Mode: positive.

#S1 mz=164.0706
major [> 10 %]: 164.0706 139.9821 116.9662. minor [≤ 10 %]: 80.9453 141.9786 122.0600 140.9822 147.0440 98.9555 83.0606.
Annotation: Likely formula C9H9NO2 ([M+H]+, ion C9H10NO2+). tR 130 s.

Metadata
Organism or sample type: Mus musculus
Mass spectrometer: Q Exactive
Preparation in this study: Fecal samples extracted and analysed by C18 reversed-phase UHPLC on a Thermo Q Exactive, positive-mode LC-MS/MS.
This injection: latitude and longitude as deposited: 42.06 N, 87.67 W; time: day 4 of sleep disruption; method: C18 RP UHPLC, Q Exactive, positive mode; medium: regular chow diet; strain: C57BL/6N; material: feces; treatment: sleep disruption
Dataset: ONR MouseStudy
Accession: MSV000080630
